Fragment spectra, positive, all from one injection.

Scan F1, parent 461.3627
strong (>30%): 149.023 [C8H5O3+]
weak (<5%): 96.004 146.075 151.179 168.197 334.969 336.760
ID: Best ion formula, uncertain: C29H49O4+. Estimated probability 0.63. It comes off at 4502 s.
Structure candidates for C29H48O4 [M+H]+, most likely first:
  1-O-decyl 2-O-undecyl benzene-1,2-dicarboxylate, CCCCCCCCCCCOC(=O)c1ccccc1C(=O)OCCCCCCCCCC (0.20)
  1-O-decyl 2-O-(9-methyldecyl) benzene-1,2-dicarboxylate, CCCCCCCCCCOC(=O)c1ccccc1C(=O)OCCCCCCCCC(C)C (0.04)
  1-O-hexadecyl 2-O-(3-methylbutyl) benzene-1,2-dicarboxylate, CCCCCCCCCCCCCCCCOC(=O)c1ccccc1C(=O)OCCC(C)C (0.04)
  CCCCCCCCCCCCCCOC(=O)c1ccccc1C(=O)OC(C)CCC(C)C (0.03)
  none of these (0.69)

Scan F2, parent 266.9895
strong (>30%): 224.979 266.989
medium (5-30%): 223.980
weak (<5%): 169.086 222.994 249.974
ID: Reads as inorganic or metal-containing ion. Estimated probability 0.80. It comes off at 4602 s.

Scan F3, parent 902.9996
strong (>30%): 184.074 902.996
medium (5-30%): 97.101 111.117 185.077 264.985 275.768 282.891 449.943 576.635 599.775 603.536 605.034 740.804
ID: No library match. No confident formula. By mass alone: 111.117 C8H15+, 97.101 C7H13+. It comes off at 4483 s.

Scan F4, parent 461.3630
strong (>30%): 149.023 [C8H5O3+]
medium (5-30%): 138.001 179.027 216.015 222.978 224.901 375.692 403.222 461.357
weak (<5%): 103.890 107.005 223.977
ID: Best ion formula, uncertain: C29H49O4+. This scan alone may not settle the call. Estimated probability 0.72. It comes off at 4718 s.
Structure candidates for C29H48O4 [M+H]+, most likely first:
  1-O-decyl 2-O-undecyl benzene-1,2-dicarboxylate, CCCCCCCCCCCOC(=O)c1ccccc1C(=O)OCCCCCCCCCC (0.13)
  1-O-decyl 2-O-(9-methyldecyl) benzene-1,2-dicarboxylate, CCCCCCCCCCOC(=O)c1ccccc1C(=O)OCCCCCCCCC(C)C (0.04)
  CCCCCCCCCCCCCCOC(=O)c1ccccc1C(=O)OC(C)CCC(C)C (0.03)
  2-O-(8-methylnonyl) 1-O-undecyl benzene-1,2-dicarboxylate, CCCCCCCCCCCOC(=O)c1ccccc1C(=O)OCCCCCCCC(C)C (0.03)
  none of these (0.77)

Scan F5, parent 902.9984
strong (>30%): 590.660 [C41H84N+] 902.999 [precursor]
medium (5-30%): 184.074 352.394 [C24H50N+] 646.723 [C45H92N+] 884.989 [C62H126N+ loss of H2O]
weak (<5%): 296.331 [C20H42N+] 576.643 [C40H82N+] 591.666 594.655 [C40H84NO+] 632.710 [C44H90N+] 647.724 650.717 [C44H92NO+] 885.993
ID: Best ion formula, uncertain: C62H128NO+. Estimated probability 0.57. It comes off at 4553 s.
Structure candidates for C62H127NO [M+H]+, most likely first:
  CCCCCCCCCCCCCCCCCCCCCC[N+]([O-])(CCCCCCCCCCCCCCCCCC)CCCCCCCCCCCCCCCCCCCCCC (in silico) (0.17)
  none of these (0.83)

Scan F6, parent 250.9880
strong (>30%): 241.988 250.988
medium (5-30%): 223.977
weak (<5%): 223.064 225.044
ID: Reads as inorganic or metal-containing ion. Estimated probability 0.80. It comes off at 4558 s.

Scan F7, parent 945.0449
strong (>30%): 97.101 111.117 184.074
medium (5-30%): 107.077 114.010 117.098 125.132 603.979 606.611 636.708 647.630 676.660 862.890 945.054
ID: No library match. No confident formula. By mass alone: 125.132 C9H17+, 111.117 C8H15+, 97.101 C7H13+. It comes off at 4525 s.

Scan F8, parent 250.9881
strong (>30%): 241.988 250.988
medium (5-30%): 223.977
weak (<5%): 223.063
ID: Reads as inorganic or metal-containing ion. Estimated probability 0.80. It comes off at 4683 s.

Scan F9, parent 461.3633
strong (>30%): 149.023 [C8H5O3+]
medium (5-30%): 211.951 222.977 223.972 241.267
weak (<5%): 96.133 114.917
ID: C29H49O4+; most likely C29H48O4 as [M+H]+. No structure assigned. Likely class: Benzene and substituted derivatives. Estimated probability 0.85. It comes off at 4660 s.
Structure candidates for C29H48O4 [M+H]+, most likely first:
  1-O-decyl 2-O-undecyl benzene-1,2-dicarboxylate, CCCCCCCCCCCOC(=O)c1ccccc1C(=O)OCCCCCCCCCC (0.15)
  2-henicosoxycarbonylbenzoic acid, CCCCCCCCCCCCCCCCCCCCCOC(=O)c1ccccc1C(=O)O (0.05)
  1-O-octyl 2-O-tridecyl benzene-1,2-dicarboxylate, CCCCCCCCCCCCCOC(=O)c1ccccc1C(=O)OCCCCCCCC (0.04)
  none of these (0.76)

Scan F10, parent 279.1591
strong (>30%): 149.024 [C8H5O3+]
medium (5-30%): 95.085 [C7H11+] 109.101 [C8H13+] 148.967 170.218 206.178 213.933 261.057 264.850
ID: C16H23O4+; most likely C16H22O4 as [M+H]+. No structure assigned. This scan alone may not settle the call. Estimated probability 0.87. It comes off at 4728 s.
Structure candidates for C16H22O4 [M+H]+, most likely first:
  Octyl hydrogen phthalate, CCCCCCCCOC(=O)c1ccccc1C(=O)O (0.21)
  Diisobutyl phthalate, CC(C)COC(=O)c1ccccc1C(=O)OCC(C)C (0.06)
  Dibutyl phthalate, CCCCOC(=O)c1ccccc1C(=O)OCCCC (0.04)
  2-Methyl butyl propyl phthalate, CCCOC(=O)c1ccccc1C(=O)OCC(C)CC (0.03)
  none of these (0.66)

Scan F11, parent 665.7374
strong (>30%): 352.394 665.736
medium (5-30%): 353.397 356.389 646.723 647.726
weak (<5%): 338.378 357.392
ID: Reads as inorganic or metal-containing ion. This scan alone may not settle the call. Estimated probability 0.78. It comes off at 4721 s.

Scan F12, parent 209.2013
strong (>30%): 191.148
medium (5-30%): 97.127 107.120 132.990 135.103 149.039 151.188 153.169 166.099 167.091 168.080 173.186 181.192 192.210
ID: Composition C13H25N2+; not identified further. This scan alone may not settle the call. Much of the strong signal is not assigned to this ion. It comes off at 4519 s.

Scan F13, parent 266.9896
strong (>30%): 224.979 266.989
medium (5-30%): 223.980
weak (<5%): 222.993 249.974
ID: Reads as inorganic or metal-containing ion. Estimated probability 0.80. It comes off at 4662 s.

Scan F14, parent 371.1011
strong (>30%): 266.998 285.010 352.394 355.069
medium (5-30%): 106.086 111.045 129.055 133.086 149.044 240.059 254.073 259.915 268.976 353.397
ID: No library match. No confident formula. By mass alone: 129.055 C6H9O3+, 106.086 C4H12NO2+. It comes off at 4669 s.

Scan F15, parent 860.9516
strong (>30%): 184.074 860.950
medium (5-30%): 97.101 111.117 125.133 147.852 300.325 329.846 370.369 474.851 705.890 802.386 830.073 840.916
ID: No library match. No confident formula. By mass alone: 125.133 C9H17+, 111.117 C8H15+, 97.101 C7H13+. It comes off at 4449 s.

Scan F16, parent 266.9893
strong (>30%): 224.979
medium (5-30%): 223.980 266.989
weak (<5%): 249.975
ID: Reads as inorganic or metal-containing ion. Estimated probability 0.80. It comes off at 4540 s.

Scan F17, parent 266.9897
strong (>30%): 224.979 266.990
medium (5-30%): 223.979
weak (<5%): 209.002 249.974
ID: Reads as inorganic or metal-containing ion. Estimated probability 0.80. It comes off at 4724 s.

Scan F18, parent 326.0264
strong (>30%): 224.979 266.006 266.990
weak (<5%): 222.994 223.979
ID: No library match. Formula candidates: C12H12N3O4S2+ (score 0.80, explains 96%). If right, neutral C12H11N3O4S2, [M+H]+. Assuming C12H12N3O4S2+: assigned ions: 266.990 C10H7N2O3S2+, 266.006 C10H8N3O2S2+, 224.979 C8H5N2O2S2+, 223.979 C4H6N3O4S2+. Losses from the precursor: C2H4O2 to 266.006. It comes off at 4543 s.

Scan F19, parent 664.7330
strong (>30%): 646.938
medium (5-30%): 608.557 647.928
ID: Reads as inorganic or metal-containing ion. Estimated probability 0.80. It comes off at 4592 s.

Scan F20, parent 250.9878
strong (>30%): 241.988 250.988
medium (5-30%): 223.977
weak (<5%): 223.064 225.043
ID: Reads as inorganic or metal-containing ion. Estimated probability 0.80. It comes off at 4493 s.

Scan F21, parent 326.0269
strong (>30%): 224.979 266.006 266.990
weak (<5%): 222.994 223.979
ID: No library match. Formula candidates: C12H12N3O4S2+ (score 0.79, explains 92%). If right, neutral C12H11N3O4S2, [M+H]+. Assuming C12H12N3O4S2+: main product ions: 266.990 C10H7N2O3S2+, 266.006 C10H8N3O2S2+, 224.979 C8H5N2O2S2+, 223.979 C4H6N3O4S2+. Losses from the precursor: C2H4O2 to 266.006. It comes off at 4665 s.

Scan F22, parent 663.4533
strong (>30%): 495.266 [C30H40O4P+] 551.329 [C34H48O4P+] 607.391 [C38H56O4P+ loss of C4H8]
medium (5-30%): 439.204 [C26H32O4P+] 663.453 [precursor]
weak (<5%): 356.389
ID: [M+H]+ of C42H63O4P, probably Tris(2,4-di-tert-butylphenyl)phosphate, CC(C)(C)c1ccc(OP(=O)(Oc2ccc(C(C)(C)C)cc2C(C)(C)C)Oc2ccc(C(C)(C)C)cc2C(C)(C)C)c(C(C)(C)C)c1. Estimated probability 0.80. It comes off at 4655 s.
Structure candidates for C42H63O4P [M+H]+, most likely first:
  Tris(2,4-di-tert-butylphenyl)phosphate, CC(C)(C)c1ccc(OP(=O)(Oc2ccc(C(C)(C)C)cc2C(C)(C)C)Oc2ccc(C(C)(C)C)cc2C(C)(C)C)c(C(C)(C)C)c1 (0.80)
  tris(3,5-ditert-butylphenyl) phosphate, CC(C)(C)c1cc(OP(=O)(Oc2cc(C(C)(C)C)cc(C(C)(C)C)c2)Oc2cc(C(C)(C)C)cc(C(C)(C)C)c2)cc(C(C)(C)C)c1 (0.04)
  none of these (0.16)

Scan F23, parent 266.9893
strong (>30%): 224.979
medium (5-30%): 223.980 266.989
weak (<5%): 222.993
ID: Reads as inorganic or metal-containing ion. Estimated probability 0.80. It comes off at 4475 s.

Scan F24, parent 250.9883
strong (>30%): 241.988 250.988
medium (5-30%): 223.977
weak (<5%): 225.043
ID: Reads as inorganic or metal-containing ion. Estimated probability 0.80. It comes off at 4620 s.

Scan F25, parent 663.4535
strong (>30%): 495.266 [C30H40O4P+] 551.329 [C34H48O4P+]
medium (5-30%): 267.269 [C18H35O+] 350.378 352.394 439.203 [C26H32O4P+] 607.391 [C38H56O4P+ loss of C4H8] 644.707 645.711
weak (<5%): 268.300 323.331 [C22H43O+] 338.376 340.359 353.399
ID: [M+H]+ of C42H63O4P, probably Tris(2,4-di-tert-butylphenyl)phosphate, CC(C)(C)c1ccc(OP(=O)(Oc2ccc(C(C)(C)C)cc2C(C)(C)C)Oc2ccc(C(C)(C)C)cc2C(C)(C)C)c(C(C)(C)C)c1. Estimated probability 0.77. It comes off at 4457 s.
Structure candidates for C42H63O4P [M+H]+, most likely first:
  Tris(2,4-di-tert-butylphenyl)phosphate, CC(C)(C)c1ccc(OP(=O)(Oc2ccc(C(C)(C)C)cc2C(C)(C)C)Oc2ccc(C(C)(C)C)cc2C(C)(C)C)c(C(C)(C)C)c1 (0.77)
  tris(3,5-ditert-butylphenyl) phosphate, CC(C)(C)c1cc(OP(=O)(Oc2cc(C(C)(C)C)cc(C(C)(C)C)c2)Oc2cc(C(C)(C)C)cc(C(C)(C)C)c2)cc(C(C)(C)C)c1 (0.04)
  none of these (0.19)

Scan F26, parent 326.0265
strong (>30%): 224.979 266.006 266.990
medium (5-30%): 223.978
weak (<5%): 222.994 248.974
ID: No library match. Formula candidates: C12H12N3O4S2+ (score 0.80, explains 95%). If right, neutral C12H11N3O4S2, [M+H]+. Assuming C12H12N3O4S2+: peaks explained: 266.990 C10H7N2O3S2+, 266.006 C10H8N3O2S2+, 224.979 C8H5N2O2S2+, 223.978 C4H6N3O4S2+. Losses from the precursor: C2H4O2 to 266.006. It comes off at 4604 s.

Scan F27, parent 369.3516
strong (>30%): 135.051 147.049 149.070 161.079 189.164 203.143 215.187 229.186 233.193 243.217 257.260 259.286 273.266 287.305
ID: Composition C27H45+; not identified further. This scan alone may not settle the call. Much of the strong signal is not assigned to this ion. It comes off at 4481 s.

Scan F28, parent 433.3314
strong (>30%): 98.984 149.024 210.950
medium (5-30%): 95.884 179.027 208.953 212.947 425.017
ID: Best ion formula, uncertain: C27H45O4+. Much of the strong signal is not assigned to this ion. It comes off at 4731 s.

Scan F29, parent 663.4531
strong (>30%): 495.266 [C30H40O4P+] 551.329 [C34H48O4P+] 607.391 [C38H56O4P+ loss of C4H8]
medium (5-30%): 663.456 [precursor]
weak (<5%): 356.389 439.203
ID: [M+H]+ of C42H63O4P, probably Tris(2,4-di-tert-butylphenyl)phosphate, CC(C)(C)c1ccc(OP(=O)(Oc2ccc(C(C)(C)C)cc2C(C)(C)C)Oc2ccc(C(C)(C)C)cc2C(C)(C)C)c(C(C)(C)C)c1. Likely class: Organic phosphoric acids and derivatives. Estimated probability 0.80. It comes off at 4534 s.
Structure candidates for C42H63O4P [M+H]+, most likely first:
  Tris(2,4-di-tert-butylphenyl)phosphate, CC(C)(C)c1ccc(OP(=O)(Oc2ccc(C(C)(C)C)cc2C(C)(C)C)Oc2ccc(C(C)(C)C)cc2C(C)(C)C)c(C(C)(C)C)c1 (0.80)
  tris(3,5-ditert-butylphenyl) phosphate, CC(C)(C)c1cc(OP(=O)(Oc2cc(C(C)(C)C)cc(C(C)(C)C)c2)Oc2cc(C(C)(C)C)cc(C(C)(C)C)c2)cc(C(C)(C)C)c1 (0.04)
  none of these (0.16)

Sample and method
Organism: Homo sapiens
Mass spectrometer: LTQ Orbitrap Velos
Preparation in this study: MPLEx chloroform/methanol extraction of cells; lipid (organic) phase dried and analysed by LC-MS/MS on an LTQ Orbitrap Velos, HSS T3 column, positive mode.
Sample: time: 0 h; material: primary lung fibroblasts; treatment: mock infection (no virus); method: lipidomics LC-MS/MS, positive mode, HSS T3, LTQ Orbitrap Velos
Dataset: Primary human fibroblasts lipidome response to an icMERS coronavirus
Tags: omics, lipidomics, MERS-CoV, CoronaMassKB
